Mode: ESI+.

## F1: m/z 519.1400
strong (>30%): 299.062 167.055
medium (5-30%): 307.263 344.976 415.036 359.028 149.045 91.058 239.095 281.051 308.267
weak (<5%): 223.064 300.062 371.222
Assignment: Reads as siloxane background ion. Retention 58.2 min.

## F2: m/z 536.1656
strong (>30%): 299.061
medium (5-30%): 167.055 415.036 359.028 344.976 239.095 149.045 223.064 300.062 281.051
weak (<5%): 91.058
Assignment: Reads as siloxane background ion. Retention 58.3 min.

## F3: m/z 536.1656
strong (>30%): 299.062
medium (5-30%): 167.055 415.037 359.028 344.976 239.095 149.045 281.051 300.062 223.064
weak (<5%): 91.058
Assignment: Reads as siloxane background ion. Retention 58.6 min.

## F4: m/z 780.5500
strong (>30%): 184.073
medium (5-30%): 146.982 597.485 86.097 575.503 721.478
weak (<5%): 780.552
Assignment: Best ion formula, uncertain: C42H80NNaO8P+. Likely class: Glycerophospholipids. Retention 58.7 min.
Peak formulas, by exact mass: 86.097 C5H12N+; 146.982 C2H5NaO4P+; 721.478 C39H71NaO8P+ (loss of C3H9N); 780.552 precursor

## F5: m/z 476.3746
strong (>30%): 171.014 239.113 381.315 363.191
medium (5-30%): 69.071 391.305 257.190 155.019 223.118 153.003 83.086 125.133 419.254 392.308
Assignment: Ion C29H50NO4+, likely [M+NH4]+ of C29H46O4; structure open. Much of the strong signal is not assigned to this ion. Retention 58.9 min.

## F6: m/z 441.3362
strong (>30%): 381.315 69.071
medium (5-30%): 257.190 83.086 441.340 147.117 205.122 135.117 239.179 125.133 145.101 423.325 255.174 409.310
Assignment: Composition C29H45O3+; not identified further. Retention 59.0 min.

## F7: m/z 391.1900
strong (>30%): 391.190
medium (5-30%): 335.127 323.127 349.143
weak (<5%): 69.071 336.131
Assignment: Ion C25H27O4+, likely [M+H]+ of C25H26O4; structure open. Retention 59.0 min.

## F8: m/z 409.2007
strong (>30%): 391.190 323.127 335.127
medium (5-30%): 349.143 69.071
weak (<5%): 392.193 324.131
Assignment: Ion C25H29O5+, likely [M+H]+ of C25H28O5; structure open. Retention 59.1 min.

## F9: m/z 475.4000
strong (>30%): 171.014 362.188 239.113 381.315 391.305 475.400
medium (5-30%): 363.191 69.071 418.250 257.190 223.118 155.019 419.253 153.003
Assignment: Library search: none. No confident formula. By mass alone: 69.071 C5H9+. Retention 59.1 min.

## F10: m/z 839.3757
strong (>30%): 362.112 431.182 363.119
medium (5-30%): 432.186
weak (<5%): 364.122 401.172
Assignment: Best ion formula, uncertain: C50H56NaO10+. Retention 59.1 min.

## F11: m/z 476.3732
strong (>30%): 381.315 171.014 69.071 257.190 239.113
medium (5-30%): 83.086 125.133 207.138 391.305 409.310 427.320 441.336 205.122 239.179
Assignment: Ion C29H50NO4+, likely [M+NH4]+ of C29H46O4; structure open. Retention 59.2 min.

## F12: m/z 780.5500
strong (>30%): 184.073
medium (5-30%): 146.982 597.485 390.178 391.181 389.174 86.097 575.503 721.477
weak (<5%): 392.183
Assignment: Best ion formula, uncertain: C42H80NNaO8P+. Likely class: Glycerophospholipids. Retention 59.2 min.
Peak formulas, by exact mass: 86.097 C5H12N+; 146.982 C2H5NaO4P+; 575.503 C35H68NaO4+

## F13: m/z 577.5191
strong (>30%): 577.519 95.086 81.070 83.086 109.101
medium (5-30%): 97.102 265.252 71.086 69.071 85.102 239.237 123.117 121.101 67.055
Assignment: Best ion formula, uncertain: C37H69O4+. Retention 59.4 min.
Peak formulas, by exact mass: 67.055 C5H7+; 69.071 C5H9+; 71.086 C5H11+; 81.070 C6H9+; 83.086 C6H11+; 85.102 C6H13+; 95.086 C7H11+; 97.102 C7H13+; 109.101 C8H13+; 121.101 C9H13+; 123.117 C9H15+; 239.237 C16H31O+; 265.252 C18H33O+; 577.519 precursor

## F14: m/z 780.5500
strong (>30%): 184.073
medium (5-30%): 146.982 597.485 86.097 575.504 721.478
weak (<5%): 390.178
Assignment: Best ion formula, uncertain: C42H80NNaO8P+. Likely class: Glycerophospholipids. Retention 59.5 min.
Peak formulas, by exact mass: 86.097 C5H12N+; 146.982 C2H5NaO4P+; 721.478 C39H71NaO8P+ (loss of C3H9N)

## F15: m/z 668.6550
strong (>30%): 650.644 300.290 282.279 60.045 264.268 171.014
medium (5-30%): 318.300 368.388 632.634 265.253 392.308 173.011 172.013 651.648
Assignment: A weak lead: Cer 42:0;O3, C42H85NO4, [M+H]+. Retention 59.6 min.
Peak formulas, by exact mass: 60.045 C2H6NO+; 264.268 C18H34N+; 265.253 C18H33O+; 282.279 C18H36NO+; 300.290 C18H38NO2+; 318.300 C18H40NO3+; 368.388 C24H50NO+; 632.634 C42H82NO2+ (loss of 2 H2O); 650.644 C42H84NO3+ (loss of H2O)

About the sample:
Source: Aspergillus nidulans
Acquired on: Q Exactive
Preparation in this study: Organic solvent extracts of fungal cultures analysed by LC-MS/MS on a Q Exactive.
Study design: Aspergillus nidulans wild type is compared with a strain in which the histone deacetylase RpdA is knocked down, to see how HDAC loss changes the secondary metabolome. Three biological replicates of each strain were extracted with organic solvent.
Genotype: wild type
Strain: FGSC A4
Extract: organic solvent extract
Title: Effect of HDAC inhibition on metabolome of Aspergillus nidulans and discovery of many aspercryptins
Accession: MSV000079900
